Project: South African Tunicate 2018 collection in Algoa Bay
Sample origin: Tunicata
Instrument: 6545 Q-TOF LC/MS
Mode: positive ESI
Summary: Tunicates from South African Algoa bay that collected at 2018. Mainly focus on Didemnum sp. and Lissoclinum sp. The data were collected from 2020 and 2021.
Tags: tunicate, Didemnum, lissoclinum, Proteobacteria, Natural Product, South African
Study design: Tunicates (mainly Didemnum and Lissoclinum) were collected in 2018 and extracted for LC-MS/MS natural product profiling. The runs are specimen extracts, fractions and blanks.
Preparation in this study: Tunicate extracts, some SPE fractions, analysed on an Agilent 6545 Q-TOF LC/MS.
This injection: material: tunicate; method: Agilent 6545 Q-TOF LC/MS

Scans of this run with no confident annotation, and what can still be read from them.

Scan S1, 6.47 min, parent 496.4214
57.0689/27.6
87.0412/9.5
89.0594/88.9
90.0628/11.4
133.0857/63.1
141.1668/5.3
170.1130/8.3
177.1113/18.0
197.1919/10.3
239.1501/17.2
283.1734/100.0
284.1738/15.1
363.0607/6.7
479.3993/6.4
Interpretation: C26H58NO7+; most likely C26H54O7 as [M+NH4]+. No structure assigned. A better scan would help confirm this.
Fragment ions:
  57.0689 = C4H9+
  239.1501 = C10H23O6+
  283.1734 = C12H27O7+
Possible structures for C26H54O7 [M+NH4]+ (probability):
  3,6,9,12,15,18-Hexaoxadotriacontan-1-ol, CCCCCCCCCCCCCCOCCOCCOCCOCCOCCOCCO 34%
  not listed 66%

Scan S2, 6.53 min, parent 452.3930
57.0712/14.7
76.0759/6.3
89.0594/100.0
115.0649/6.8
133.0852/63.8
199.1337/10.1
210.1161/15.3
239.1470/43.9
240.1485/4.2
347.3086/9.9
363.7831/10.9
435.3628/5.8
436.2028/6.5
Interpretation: C24H54NO6+; most likely C24H50O6 as [M+NH4]+. No structure assigned. A better scan would help confirm this.
Fragment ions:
  199.1337 = C11H19O3+
Possible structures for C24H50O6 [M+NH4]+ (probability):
  CCCCCCCCCCCCCCOCCOCCOCCOCCOCCO 49%
  not listed 51%

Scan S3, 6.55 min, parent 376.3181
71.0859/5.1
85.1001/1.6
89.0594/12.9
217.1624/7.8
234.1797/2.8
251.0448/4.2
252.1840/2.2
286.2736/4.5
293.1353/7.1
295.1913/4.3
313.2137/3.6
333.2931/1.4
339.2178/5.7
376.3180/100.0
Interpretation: Best ion formula, uncertain: C22H43NNaO2+. This ion alone may not settle the call.

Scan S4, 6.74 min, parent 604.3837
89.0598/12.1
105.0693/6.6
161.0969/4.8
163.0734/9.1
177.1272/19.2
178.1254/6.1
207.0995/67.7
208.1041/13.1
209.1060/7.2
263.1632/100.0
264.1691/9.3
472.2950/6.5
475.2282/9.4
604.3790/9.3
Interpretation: [M+NH4]+ of C34H50O8, probably Cc1cc(CCC(=O)OCCOCCOCCOC(=O)CCc2cc(C)c(O)c(C(C)(C)C)c2)cc(C(C)(C)C)c1O. Class: Benzene and substituted derivatives.
Fragment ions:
  105.0693 = C8H9+
  161.0969 = C11H13O+
  177.1272 = C12H17O+ from *Cc1cc(C)c(O)c(C(C)(C)C)c1
  263.1632 = C16H23O3+ from *CCOC(=O)CCc1cc(C)c(O)c(C(C)(C)C)c1
  604.3790 = precursor
Possible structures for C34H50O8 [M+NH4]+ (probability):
  Cc1cc(CCC(=O)OCCOCCOCCOC(=O)CCc2cc(C)c(O)c(C(C)(C)C)c2)cc(C(C)(C)C)c1O 72%
  Cc1cc(O)c(C(C)(C)C)cc1CCC(=O)OCCOCCOCCOC(=O)CCc1cc(C(C)(C)C)c(O)cc1C 5%
  not listed 23%

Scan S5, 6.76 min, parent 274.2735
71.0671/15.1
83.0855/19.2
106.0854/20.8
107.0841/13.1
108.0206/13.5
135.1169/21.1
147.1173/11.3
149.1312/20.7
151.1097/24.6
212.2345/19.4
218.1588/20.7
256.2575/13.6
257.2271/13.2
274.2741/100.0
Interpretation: Best ion formula, uncertain: C16H36NO2+.

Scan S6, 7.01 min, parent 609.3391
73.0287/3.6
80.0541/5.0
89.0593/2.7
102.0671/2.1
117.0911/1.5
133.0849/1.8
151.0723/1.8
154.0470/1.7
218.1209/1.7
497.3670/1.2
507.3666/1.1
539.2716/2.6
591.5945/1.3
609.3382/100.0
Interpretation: Best ion formula, uncertain: C34H50NaO8+. A better scan would help confirm this.

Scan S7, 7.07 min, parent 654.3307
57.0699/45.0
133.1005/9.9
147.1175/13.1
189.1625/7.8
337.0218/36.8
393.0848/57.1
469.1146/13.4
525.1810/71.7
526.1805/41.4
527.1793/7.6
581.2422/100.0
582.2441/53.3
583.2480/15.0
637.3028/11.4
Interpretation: C33H54NO8P2+; most likely C33H50O8P2 as [M+NH4]+. No structure assigned.
Fragment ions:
  57.0699 = C4H9+
  133.1005 = C10H13+
  147.1175 = C11H15+
  393.0848 = C15H23O8P2+
  469.1146 = C21H27O8P2+ (loss of C12H27N)
  525.1810 = C25H35O8P2+ (loss of C8H19N)
  581.2422 = C29H43O8P2+ (loss of C4H11N)
  637.3028 = C33H51O8P2+ (loss of NH3)
Possible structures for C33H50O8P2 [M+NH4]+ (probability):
  CC(C)(C)c1ccc(OP2(=O)OCC3(CO2)COP(=O)(Oc2ccc(C(C)(C)C)cc2C(C)(C)C)OC3)c(C(C)(C)C)c1 46%
  not listed 54%

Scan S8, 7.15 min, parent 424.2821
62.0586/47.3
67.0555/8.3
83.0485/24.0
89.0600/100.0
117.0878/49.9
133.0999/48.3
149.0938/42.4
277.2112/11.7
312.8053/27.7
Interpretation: Best ion formula, uncertain: C20H43NO6P+.

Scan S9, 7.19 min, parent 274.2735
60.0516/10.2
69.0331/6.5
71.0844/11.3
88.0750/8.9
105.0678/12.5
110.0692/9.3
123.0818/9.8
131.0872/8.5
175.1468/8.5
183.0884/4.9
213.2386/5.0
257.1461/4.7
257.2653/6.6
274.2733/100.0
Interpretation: Best ion formula, uncertain: C16H36NO2+.

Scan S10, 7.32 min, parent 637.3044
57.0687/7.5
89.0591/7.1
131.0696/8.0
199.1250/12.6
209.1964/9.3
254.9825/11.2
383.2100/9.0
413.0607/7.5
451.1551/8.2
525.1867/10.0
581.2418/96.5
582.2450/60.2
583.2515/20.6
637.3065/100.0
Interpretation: Losses from the precursor: C4H8 to 581.2418. By mass alone: 89.0591 C4H9O2+.

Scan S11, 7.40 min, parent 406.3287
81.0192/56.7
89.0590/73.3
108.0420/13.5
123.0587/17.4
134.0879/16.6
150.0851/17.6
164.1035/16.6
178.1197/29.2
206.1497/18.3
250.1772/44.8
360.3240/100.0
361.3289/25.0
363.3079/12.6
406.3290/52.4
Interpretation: Losses from the precursor: CH2O2 to 360.3240. By mass alone: 89.0590 C4H9O2+. Often a marker: 89.0590 (polyethylene glycol unit); isomers are possible.

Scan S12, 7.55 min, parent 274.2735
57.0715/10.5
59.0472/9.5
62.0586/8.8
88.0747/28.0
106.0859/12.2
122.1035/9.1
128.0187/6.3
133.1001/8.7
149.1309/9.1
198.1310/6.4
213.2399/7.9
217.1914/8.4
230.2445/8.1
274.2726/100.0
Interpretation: Best ion formula, uncertain: C16H36NO2+.

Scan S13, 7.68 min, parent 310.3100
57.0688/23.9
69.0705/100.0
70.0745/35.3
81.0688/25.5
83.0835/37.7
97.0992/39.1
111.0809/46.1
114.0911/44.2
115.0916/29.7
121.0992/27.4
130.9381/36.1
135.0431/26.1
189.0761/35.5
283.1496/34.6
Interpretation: Best ion formula, uncertain: C20H40NO+. Much of the strong signal is not assigned to this ion.

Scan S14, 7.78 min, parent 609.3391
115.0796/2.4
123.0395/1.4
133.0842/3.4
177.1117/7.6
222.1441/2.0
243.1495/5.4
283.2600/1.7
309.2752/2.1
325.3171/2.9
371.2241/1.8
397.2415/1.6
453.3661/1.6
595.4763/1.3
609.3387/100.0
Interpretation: Best ion formula, uncertain: C34H50NaO8+. A better scan would help confirm this.

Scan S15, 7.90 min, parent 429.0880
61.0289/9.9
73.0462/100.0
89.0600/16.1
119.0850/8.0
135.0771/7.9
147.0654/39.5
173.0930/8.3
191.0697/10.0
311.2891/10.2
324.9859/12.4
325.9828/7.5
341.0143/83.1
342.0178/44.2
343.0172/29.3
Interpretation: Likely siloxane background ion.
